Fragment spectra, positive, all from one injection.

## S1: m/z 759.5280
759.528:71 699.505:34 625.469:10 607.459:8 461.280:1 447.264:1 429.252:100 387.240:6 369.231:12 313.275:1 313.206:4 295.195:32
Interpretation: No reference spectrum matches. Candidate ion formulas, none certain: C40H76N2O9P+ 0.09. RT = 169 s

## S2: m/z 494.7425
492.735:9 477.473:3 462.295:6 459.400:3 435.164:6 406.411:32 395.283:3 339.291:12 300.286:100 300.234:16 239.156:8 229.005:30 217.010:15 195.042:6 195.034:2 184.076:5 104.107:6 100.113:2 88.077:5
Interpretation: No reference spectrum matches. Formula: undetermined. Fragments with one fitting formula: 104.107 C5H14NO+, 88.077 C4H10NO+. RT = 107 s

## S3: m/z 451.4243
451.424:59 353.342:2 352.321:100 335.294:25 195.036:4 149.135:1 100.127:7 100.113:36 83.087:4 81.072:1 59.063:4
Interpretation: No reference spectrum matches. Candidate ion formulas, none certain: C28H55N2O2+ 0.81. If right, neutral C28H54N2O2, [M+H]+. Assuming C28H55N2O2+: fragments: 352.321 C22H42NO2+, 335.294 C22H39O2+, 100.113 C6H14N+. RT = 127 s

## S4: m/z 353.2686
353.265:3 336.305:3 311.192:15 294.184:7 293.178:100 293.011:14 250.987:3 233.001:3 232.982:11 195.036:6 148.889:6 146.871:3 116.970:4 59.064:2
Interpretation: Tentative composition C21H37O4+. This ion alone may not settle the call. Much of the strong signal is not assigned to this ion. RT = 101 s

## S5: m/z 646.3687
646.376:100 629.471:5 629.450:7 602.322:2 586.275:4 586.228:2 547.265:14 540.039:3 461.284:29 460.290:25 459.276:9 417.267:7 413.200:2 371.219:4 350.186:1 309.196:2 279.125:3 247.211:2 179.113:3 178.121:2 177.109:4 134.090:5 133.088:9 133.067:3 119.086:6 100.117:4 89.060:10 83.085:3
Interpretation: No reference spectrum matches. Formula: undetermined. Fragments with one fitting formula: 119.086 C9H11+, 89.060 C4H9O2+, 83.085 C6H11+. Often a marker: 89.060 (polyethylene glycol unit); isomers are possible. RT = 95 s

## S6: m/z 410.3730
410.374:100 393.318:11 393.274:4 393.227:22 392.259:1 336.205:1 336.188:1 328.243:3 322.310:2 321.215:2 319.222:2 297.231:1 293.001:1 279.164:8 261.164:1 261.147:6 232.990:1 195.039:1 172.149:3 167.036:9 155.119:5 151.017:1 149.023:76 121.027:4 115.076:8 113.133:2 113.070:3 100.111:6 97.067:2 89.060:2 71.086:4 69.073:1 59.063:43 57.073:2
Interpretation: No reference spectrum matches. Formula: undetermined. Fragments with one fitting formula: 155.119 C8H15N2O+, 115.076 C6H11O2+, 100.111 C6H14N+, 71.086 C5H11+. RT = 145 s

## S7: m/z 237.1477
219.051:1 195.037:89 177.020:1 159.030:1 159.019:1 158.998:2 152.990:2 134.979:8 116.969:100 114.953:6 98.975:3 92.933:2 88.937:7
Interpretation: Tentative composition C14H21O3+. The call may need more than this one scan. Much of the strong signal is not assigned to this ion. RT = 88 s

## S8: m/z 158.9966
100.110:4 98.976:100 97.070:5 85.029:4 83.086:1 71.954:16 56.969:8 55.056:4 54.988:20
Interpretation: Reads as inorganic or metal-containing ion. (p = 0.80). RT = 83 s

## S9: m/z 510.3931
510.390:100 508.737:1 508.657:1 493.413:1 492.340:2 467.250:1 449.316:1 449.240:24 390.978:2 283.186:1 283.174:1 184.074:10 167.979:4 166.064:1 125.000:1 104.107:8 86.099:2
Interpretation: The ion is C26H57NO6P+. RT = 178 s

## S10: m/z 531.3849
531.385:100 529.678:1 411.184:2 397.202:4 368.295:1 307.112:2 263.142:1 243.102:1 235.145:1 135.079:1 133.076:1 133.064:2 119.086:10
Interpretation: Ion C27H56NaO8+, likely [M+Na]+ of C27H56O8; structure open. This ion alone may not settle the call. (p = 0.86). RT = 125 s.
Annotated peaks: 119.086 = C9H11+ | 133.064 = C9H9O+ | 531.385 = C27H56NaO8+ precursor

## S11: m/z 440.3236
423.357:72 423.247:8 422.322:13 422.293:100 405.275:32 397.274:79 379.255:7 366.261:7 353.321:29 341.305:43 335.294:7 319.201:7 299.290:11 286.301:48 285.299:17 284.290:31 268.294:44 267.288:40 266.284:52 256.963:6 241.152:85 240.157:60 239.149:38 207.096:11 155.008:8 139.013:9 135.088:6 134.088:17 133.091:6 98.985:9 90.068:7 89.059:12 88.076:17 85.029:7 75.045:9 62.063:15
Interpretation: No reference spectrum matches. Formula: undetermined. Fragments with one fitting formula: 139.013 C5H3N2O3+, 89.059 C4H9O2+, 88.076 C4H10NO+, 85.029 C4H5O2+. RT = 127 s

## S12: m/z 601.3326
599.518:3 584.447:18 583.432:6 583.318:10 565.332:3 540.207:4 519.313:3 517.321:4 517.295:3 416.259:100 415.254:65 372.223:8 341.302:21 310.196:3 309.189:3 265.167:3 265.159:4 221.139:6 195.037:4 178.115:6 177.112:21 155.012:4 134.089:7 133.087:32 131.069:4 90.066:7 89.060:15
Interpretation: A weak lead: LPI 18:0, C27H53O12P, [M+H]+. (p = 0.51). RT = 100 s.
Annotated peaks: 89.060 = C4H9O2+ | 133.087 = C6H13O3+ | 177.112 = C8H17O4+ | 221.139 = C10H21O5+ | 416.259 = C25H36O5+•

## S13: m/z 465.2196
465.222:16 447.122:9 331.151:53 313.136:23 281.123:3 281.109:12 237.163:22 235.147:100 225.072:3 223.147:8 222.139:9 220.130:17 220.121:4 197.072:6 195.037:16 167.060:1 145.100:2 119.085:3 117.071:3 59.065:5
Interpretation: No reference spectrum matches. Candidate ion formulas, none certain: C27H33N2O3S+ 0.49. RT = 117 s

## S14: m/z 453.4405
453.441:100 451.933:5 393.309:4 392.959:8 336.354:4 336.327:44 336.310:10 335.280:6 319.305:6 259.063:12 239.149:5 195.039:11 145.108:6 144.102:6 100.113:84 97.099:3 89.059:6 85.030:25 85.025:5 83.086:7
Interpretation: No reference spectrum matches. Candidate ion formulas, none certain: C28H57N2O2+ 0.33. Fragments with one fitting formula: 145.108 C5H13N4O+, 100.113 C6H14N+, 89.059 C4H9O2+, 83.086 C6H11+. RT = 122 s

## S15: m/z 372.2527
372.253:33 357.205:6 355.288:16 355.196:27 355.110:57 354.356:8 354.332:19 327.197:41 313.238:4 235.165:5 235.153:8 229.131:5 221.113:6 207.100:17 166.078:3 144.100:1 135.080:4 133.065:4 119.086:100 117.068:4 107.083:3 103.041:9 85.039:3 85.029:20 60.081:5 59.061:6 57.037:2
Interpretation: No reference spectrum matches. Formula: undetermined. Precursor loses C2H7N to 327.197. Fragments with one fitting formula: 119.086 C9H11+, 85.029 C4H5O2+, 59.061 C2H7N2+. Often a marker: 85.029 (the acylcarnitine marker); isomers are possible. RT = 94 s

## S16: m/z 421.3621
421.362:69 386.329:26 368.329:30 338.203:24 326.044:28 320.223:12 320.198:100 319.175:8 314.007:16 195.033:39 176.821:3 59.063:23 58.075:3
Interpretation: The ion is C22H49N2O5+. This ion alone may not settle the call. RT = 111 s

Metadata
Organism: Mus musculus
Strain: BTBR
Time: 36 weeks of age
Genotype: ob/+ heterozygote
Material: sciatic nerve
Method: QTOF positive mode
Treatment: high-fat diet (54% kcal lard)
Data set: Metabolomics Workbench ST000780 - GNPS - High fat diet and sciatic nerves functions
Tags: Metabolomics Workbench, ST000780, MS analysis
